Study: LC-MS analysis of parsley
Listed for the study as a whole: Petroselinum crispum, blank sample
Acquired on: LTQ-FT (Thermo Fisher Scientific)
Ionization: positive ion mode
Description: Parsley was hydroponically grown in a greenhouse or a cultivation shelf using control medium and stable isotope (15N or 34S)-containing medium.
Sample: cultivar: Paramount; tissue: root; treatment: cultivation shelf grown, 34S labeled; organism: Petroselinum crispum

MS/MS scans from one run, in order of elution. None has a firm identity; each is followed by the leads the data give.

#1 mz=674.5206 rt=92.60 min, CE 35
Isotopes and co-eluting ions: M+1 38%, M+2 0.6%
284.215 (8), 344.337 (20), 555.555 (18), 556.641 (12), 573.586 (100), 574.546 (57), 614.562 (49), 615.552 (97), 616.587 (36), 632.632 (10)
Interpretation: Likely inorganic or metal-containing ion.

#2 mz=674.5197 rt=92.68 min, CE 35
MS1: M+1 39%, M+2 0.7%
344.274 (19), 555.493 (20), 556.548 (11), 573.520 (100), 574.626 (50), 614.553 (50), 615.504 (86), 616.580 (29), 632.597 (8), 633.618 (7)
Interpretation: Likely inorganic or metal-containing ion.

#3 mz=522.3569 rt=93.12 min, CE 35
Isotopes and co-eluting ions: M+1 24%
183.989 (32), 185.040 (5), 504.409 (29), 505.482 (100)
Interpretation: Best ion formula, uncertain: C26H53NO7P+. This scan alone may not settle the call. Much of the strong signal is not assigned to this ion.

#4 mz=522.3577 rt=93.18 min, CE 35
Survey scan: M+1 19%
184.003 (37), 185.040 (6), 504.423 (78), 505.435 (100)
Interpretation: Best ion formula, uncertain: C26H53NO7P+. This scan alone may not settle the call. Much of the strong signal is not assigned to this ion.

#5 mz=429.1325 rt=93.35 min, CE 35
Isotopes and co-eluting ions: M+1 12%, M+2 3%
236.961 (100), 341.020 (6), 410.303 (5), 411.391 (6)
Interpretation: No annotation.

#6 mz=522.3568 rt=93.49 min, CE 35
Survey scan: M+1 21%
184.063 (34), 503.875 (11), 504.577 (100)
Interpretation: Best ion formula, uncertain: C26H53NO7P+. This scan alone may not settle the call. Much of the strong signal is not assigned to this ion.

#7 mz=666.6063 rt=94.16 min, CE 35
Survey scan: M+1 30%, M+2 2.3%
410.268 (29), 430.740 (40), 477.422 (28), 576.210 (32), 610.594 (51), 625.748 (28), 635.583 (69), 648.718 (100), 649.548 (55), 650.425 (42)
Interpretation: Likely inorganic or metal-containing ion.

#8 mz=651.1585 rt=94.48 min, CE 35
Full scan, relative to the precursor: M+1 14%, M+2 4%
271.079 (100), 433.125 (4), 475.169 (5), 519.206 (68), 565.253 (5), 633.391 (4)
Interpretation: Candidate ion formulas, none certain: C24H38NaO15P2+ (75% of fragment height).

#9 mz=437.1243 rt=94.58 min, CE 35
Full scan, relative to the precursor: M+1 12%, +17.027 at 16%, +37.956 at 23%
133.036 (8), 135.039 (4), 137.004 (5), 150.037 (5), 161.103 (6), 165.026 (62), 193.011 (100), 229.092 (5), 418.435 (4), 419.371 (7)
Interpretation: Candidate ion formulas, none certain: C20H20F3N4O2S+ (64% of fragment height).

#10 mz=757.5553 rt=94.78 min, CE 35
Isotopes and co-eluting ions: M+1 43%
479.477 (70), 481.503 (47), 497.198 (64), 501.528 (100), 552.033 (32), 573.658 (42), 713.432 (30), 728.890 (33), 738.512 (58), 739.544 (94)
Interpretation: Neutral losses: H2O to 739.544.

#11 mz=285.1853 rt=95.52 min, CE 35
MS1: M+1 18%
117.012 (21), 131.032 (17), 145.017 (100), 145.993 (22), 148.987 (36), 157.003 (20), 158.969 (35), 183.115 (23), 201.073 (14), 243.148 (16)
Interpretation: Best ion formula, uncertain: C19H25O2+. This scan alone may not settle the call. Much of the strong signal is not assigned to this ion.

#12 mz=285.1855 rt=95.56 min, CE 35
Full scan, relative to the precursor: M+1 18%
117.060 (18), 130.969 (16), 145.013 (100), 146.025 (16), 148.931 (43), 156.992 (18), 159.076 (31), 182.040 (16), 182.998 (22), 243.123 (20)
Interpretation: Best ion formula, uncertain: C19H25O2+. This scan alone may not settle the call. Much of the strong signal is not assigned to this ion.

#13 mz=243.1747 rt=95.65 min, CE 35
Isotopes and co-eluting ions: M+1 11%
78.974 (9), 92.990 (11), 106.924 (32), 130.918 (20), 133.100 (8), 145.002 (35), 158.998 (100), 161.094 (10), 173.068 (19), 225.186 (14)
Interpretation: Best ion formula, uncertain: C17H23O+. Possibly formed in the source. Much of the strong signal is not assigned to this ion.

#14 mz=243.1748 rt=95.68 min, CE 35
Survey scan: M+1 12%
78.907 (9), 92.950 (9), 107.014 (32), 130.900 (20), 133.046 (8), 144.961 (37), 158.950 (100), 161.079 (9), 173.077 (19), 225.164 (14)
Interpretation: Neutral losses: H2O to 225.164. Best ion formula, uncertain: C17H23O+. Possibly formed in the source. Much of the strong signal is not assigned to this ion.

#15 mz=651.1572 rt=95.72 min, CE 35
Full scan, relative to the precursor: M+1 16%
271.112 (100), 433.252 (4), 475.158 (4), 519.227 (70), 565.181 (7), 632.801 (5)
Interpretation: The ion is C29H31O17+. This scan alone may not settle the call.
